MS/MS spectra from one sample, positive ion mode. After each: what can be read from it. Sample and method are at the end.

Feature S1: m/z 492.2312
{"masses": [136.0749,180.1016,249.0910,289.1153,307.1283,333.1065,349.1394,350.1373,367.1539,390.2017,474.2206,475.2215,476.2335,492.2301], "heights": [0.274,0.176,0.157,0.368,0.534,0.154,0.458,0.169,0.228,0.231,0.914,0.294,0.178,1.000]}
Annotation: Neutral losses: H2O to 474.2206. Ranked ion formulas (unconfirmed): C22H35N3NaO8+ (score 0.15, explains 86%). Observed at 239 s.

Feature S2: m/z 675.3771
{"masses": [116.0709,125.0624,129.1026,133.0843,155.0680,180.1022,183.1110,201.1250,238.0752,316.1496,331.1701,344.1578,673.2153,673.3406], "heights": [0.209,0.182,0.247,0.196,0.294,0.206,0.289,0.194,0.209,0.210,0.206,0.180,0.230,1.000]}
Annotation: Small ions: 129.1026 C6H13N2O+, 116.0709 C5H10NO2+. Observed at 241 s.

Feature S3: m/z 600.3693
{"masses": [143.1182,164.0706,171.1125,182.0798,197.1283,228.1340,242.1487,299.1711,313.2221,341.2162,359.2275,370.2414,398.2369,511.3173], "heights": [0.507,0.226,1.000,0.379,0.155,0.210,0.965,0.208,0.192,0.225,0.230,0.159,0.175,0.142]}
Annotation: Likely formula C27H49N7O8 ([M+H]+, ion C27H50N7O8+). Observed at 246 s.
Peaks:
398.2369: C13H32N7O7+
228.1340: C10H18N3O3+
197.1283: C10H17N2O2+
182.0798: C7H10N4O2+•
171.1125: C8H15N2O2+
164.0706: C9H10NO2+
143.1182: C7H15N2O+

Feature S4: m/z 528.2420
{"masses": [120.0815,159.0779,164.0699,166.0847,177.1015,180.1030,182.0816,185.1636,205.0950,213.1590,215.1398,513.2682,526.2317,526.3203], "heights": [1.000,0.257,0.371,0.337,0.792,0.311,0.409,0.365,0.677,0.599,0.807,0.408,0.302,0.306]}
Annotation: Small ions: 120.0815 C8H10N+. Possible markers: 120.0815 (phenylalanine immonium). Observed at 246 s.

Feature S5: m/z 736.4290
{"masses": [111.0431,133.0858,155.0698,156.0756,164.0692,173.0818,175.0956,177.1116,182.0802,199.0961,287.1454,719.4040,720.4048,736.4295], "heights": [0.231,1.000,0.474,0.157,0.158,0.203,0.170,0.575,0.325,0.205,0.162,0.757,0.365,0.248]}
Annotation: Best ion formula, uncertain: C32H66NO17+. Observed at 247 s.
Peaks:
736.4295: C32H66NO17+ precursor
719.4040: C32H63O17+ loss of NH3
199.0961: C10H15O4+
182.0802: C9H12NO3+
177.1116: C8H17O4+
175.0956: C8H15O4+
173.0818: C8H13O4+
155.0698: C8H11O3+
133.0858: C6H13O3+
111.0431: C6H7O2+

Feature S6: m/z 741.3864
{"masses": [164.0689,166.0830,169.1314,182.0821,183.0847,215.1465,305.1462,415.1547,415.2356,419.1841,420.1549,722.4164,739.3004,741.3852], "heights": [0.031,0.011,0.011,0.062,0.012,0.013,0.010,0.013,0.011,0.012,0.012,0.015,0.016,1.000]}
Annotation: Best ion formula, uncertain: C32H62NaO17+. Another ion of the same compound would help confirm this. Observed at 247 s.

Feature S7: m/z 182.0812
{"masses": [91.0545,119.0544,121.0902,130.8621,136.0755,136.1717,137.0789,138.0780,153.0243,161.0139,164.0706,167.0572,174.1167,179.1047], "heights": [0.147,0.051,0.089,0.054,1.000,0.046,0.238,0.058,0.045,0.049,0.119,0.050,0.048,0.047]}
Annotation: Likely formula C9H11NO3 ([M+H]+, ion C9H12NO3+). Observed at 249 s.
Peaks:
164.0706: C9H10NO2+ loss of H2O
136.0755: C8H10NO+ loss of CH2O2
91.0545: C7H7+ loss of C2H5NO3

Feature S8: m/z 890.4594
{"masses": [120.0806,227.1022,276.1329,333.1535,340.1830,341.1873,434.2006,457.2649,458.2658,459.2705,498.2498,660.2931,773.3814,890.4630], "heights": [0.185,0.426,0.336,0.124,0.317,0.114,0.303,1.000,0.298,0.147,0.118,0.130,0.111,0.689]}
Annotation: Likely formula C41H63N9O13 ([M+H]+, ion C41H64N9O13+). Observed at 253 s.
Peaks:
890.4630: C41H64N9O13+ precursor
660.2931: C25H42N9O12+
227.1022: C10H15N2O4+
120.0806: C8H10N+

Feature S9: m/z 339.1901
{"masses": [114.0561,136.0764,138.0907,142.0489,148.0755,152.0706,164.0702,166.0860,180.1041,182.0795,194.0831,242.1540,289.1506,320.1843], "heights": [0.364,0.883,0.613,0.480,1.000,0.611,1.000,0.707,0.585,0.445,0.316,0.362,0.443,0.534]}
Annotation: Best ion formula, uncertain: C17H27N2O5+. Observed at 258 s.

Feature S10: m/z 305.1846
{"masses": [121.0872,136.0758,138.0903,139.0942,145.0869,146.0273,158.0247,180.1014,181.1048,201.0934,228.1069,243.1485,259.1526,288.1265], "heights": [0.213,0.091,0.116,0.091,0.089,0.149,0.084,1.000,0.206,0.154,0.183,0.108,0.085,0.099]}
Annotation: Best ion formula, uncertain: C17H25N2O3+. Observed at 259 s.
Peaks:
243.1485: C15H19N2O+ loss of C2H6O2
180.1014: C10H14NO2+
136.0758: C8H10NO+

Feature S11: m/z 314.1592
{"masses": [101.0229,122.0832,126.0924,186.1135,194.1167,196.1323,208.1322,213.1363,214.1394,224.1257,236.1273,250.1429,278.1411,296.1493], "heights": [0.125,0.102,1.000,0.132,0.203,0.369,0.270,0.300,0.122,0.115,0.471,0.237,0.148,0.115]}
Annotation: Neutral losses: H2O to 296.1493, CH2O2 + H2O to 250.1429. Small ions: 101.0229 C4H5O3+. Observed at 260 s.

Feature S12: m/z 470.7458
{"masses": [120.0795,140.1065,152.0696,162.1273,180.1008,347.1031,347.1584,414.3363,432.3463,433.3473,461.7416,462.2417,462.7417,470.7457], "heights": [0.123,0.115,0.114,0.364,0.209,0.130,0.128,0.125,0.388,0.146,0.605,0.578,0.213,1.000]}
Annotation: Small ions: 162.1273 C11H16N+. Observed at 265 s.

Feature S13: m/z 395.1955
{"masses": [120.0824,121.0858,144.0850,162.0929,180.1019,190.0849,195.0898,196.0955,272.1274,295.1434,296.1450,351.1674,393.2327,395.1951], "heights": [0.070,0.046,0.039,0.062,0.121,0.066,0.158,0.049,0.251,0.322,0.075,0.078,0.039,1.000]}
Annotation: Likely formula C23H26N2O4 ([M+H]+, ion C23H27N2O4+). Observed at 267 s.
Peaks:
395.1951: C23H27N2O4+ precursor
295.1434: C18H19N2O2+
272.1274: C16H18NO3+
195.0898: C10H13NO3+•
180.1019: C10H14NO2+
121.0858: C5H13O3+

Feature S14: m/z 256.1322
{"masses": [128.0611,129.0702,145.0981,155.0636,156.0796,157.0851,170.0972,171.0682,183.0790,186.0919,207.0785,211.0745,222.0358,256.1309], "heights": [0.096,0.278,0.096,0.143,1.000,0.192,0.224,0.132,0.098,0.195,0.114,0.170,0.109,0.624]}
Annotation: Neutral losses: C2H7N to 211.0745. Small ions: 170.0972 C12H12N+, 129.0702 C10H9+. Observed at 268 s.

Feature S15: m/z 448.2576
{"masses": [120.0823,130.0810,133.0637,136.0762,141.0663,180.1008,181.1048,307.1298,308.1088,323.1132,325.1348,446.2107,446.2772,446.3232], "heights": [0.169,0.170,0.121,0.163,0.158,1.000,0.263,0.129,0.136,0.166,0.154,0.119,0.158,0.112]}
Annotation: Small ions: 136.0762 C8H10NO+. Possible markers: 136.0762 (tyrosine immonium). Observed at 269 s.

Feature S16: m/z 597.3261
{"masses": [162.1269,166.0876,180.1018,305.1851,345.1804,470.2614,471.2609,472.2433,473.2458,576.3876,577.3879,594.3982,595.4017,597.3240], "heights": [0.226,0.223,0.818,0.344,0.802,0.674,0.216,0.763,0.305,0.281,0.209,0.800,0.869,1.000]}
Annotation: Small ions: 162.1269 C11H16N+. Observed at 270 s.

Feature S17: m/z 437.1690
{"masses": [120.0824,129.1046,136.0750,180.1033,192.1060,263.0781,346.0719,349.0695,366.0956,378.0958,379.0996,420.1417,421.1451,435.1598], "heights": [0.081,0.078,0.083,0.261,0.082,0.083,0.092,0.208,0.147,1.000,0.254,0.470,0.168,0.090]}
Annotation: Neutral losses: C3H9N to 378.0958. Ranked ion formulas (unconfirmed): C16H29N4O8S+ (score 0.28, explains 70%). Observed at 272 s.

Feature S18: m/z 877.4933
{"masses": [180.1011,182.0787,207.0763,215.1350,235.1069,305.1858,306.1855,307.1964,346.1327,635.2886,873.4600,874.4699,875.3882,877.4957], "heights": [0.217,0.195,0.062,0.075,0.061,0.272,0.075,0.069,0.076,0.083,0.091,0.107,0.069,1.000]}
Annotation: Best ion formula, uncertain: C38H78NaO20+. Another ion of the same compound would help confirm this. Observed at 272 s.

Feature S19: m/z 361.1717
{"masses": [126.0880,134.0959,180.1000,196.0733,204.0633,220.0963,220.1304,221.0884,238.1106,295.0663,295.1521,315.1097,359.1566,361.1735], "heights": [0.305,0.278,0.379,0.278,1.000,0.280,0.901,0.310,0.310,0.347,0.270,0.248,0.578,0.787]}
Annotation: Small ions: 134.0959 C9H12N+. Observed at 274 s.

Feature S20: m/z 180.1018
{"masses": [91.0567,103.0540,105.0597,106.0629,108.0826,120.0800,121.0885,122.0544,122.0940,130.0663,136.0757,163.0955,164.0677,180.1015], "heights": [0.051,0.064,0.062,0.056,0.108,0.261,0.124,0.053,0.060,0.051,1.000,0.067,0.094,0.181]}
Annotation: Likely formula C10H13NO2 ([M+H]+, ion C10H14NO2+). Observed at 276 s.
Peaks:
180.1015: C10H14NO2+ precursor
136.0757: C8H10NO+ loss of C2H4O
121.0885: C8H11N+•
120.0800: C8H10N+ loss of C2H4O2
103.0540: C8H7+ loss of C2H7NO2
Possible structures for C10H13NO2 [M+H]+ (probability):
CC(=O)C1=C2CCCNC2=C(O)C1: 15%
4-[2-hydroxyethyl(methyl)amino]benzaldehyde, CN(CCO)c1ccc(C=O)cc1: 13%
not listed: 72%

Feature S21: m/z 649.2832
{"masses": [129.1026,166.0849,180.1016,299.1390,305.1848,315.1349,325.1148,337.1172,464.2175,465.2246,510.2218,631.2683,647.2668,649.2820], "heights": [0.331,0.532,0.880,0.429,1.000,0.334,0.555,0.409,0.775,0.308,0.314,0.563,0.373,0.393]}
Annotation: Likely formula C34H40N4O9 ([M+H]+, ion C34H41N4O9+). Likely class: Tetrapyrroles and derivatives. This scan alone may not settle the call. Observed at 280 s.
Peaks:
649.2820: C34H41N4O9+ precursor
510.2218: C27H32N3O7+
464.2175: C26H30N3O5+
337.1172: C19H17N2O4+
325.1148: C13H17N4O6+
315.1349: C17H19N2O4+
305.1848: C17H25N2O3+
299.1390: C17H19N2O3+
180.1016: C10H14NO2+
166.0849: C7H10N4O+•
129.1026: C6H13N2O+
Possible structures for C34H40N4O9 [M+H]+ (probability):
CC1=C(CCO)C(=O)NC1Cc1[nH]c(C2c3[nH]c(Cc4[nH]c(C=O)c(C)c4CCO)c(C)c3C(=O)C2C(=O)O)c(CCC(=O)O)c1C (in silico): 10%
not listed: 90%

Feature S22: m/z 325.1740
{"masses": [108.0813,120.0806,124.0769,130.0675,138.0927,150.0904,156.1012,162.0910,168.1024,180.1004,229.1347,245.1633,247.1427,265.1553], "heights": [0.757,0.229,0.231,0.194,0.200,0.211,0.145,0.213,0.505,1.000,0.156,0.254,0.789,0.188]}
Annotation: Best ion formula, uncertain: C16H25N2O5+. Observed at 283 s.
Peaks:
265.1553: C14H21N2O3+ loss of C2H4O2
247.1427: C14H19N2O2+ loss of C2H6O3
245.1633: C15H21N2O+ loss of CH4O4
229.1347: C14H17N2O+ loss of C2H8O4
168.1024: C9H14NO2+
162.0910: C10H12NO+
156.1012: C8H14NO2+
150.0904: C9H12NO+
120.0806: C8H10N+
108.0813: C7H10N+

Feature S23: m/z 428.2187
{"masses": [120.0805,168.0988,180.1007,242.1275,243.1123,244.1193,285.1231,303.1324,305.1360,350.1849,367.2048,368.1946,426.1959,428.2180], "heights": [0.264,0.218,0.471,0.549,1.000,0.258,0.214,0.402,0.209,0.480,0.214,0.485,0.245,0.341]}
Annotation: Best ion formula, uncertain: C23H30N3O5+. This scan alone may not settle the call. Observed at 285 s.
Peaks:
428.2180: C23H30N3O5+ precursor
368.1946: C21H26N3O3+ loss of C2H4O2
350.1849: C21H24N3O2+ loss of C2H6O3
305.1360: C15H19N3O4+•
303.1324: C16H19N2O4+
285.1231: C16H17N2O3+
244.1193: C11H18NO5+
243.1123: C14H15N2O2+
242.1275: C14H16N3O+
168.0988: C4H14N3O4+
120.0805: C8H10N+

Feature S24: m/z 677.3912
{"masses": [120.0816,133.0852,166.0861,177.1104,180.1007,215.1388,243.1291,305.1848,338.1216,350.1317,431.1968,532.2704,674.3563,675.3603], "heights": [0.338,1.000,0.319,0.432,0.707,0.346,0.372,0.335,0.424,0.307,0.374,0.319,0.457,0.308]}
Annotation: Small ions: 120.0816 C8H10N+. Possible markers: 120.0816 (phenylalanine immonium). Observed at 291 s.

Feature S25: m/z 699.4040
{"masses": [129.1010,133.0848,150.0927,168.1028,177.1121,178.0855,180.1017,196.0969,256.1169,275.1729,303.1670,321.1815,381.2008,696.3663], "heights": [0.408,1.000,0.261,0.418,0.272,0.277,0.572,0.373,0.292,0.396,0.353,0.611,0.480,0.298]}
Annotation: Small ions: 168.1028 C9H14NO2+. Observed at 294 s.

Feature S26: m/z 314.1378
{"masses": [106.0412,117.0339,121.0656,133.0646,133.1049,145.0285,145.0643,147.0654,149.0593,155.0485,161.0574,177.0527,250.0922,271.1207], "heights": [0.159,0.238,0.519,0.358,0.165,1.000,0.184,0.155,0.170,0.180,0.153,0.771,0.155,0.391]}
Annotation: Likely feruloyltyramine, COc1cc(C=CC(=O)NCCc2ccc(O)cc2)ccc1O or a close isomer (C18H19NO4, [M+H]+). Observed at 294 s.
Peaks:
271.1207: C16H17NO3+•
155.0485: C11H7O+
149.0593: C9H9O2+
147.0654: C6H11O4+
145.0643: C10H9O+
145.0285: C9H5O2+
133.0646: C9H9O+
121.0656: C8H9O+
117.0339: C8H5O+
106.0412: C7H6O+•
Possible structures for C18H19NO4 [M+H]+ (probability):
feruloyltyramine, COc1cc(C=CC(=O)NCCc2ccc(O)cc2)ccc1O: 35%
COc1ccc(C=CC(=O)NCCc2ccc(O)cc2)cc1O: 23%
COc1cc(C=CC(=O)NCCc2cccc(O)c2)ccc1O: 8%
not listed: 34%

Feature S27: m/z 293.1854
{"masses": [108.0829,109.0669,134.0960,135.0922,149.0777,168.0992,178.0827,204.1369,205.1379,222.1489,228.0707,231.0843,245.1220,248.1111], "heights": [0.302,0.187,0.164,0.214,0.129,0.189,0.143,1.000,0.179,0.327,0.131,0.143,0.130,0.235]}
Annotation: Best ion formula, uncertain: C16H25N2O3+. Observed at 296 s.

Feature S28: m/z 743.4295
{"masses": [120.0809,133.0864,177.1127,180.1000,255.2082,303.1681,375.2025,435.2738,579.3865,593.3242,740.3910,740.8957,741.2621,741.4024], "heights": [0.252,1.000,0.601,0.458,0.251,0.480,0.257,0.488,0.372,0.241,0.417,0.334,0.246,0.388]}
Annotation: Small ions: 133.0864 C6H13O3+, 120.0809 C8H10N+. Possible markers: 133.0864 (polyethylene glycol unit), 120.0809 (phenylalanine immonium). Observed at 299 s.

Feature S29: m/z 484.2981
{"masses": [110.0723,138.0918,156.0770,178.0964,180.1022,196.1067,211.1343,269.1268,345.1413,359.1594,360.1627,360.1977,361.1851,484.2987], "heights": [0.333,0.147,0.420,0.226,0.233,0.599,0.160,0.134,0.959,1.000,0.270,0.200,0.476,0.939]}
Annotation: Small ions: 138.0918 C8H12NO+. Observed at 301 s.

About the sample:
Sample origin: Homo sapiens
Mass spectrometer: maXis
Sample: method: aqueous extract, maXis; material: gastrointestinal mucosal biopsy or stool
Title: Human dataset
Keywords: Human, Gastrointestinal tract
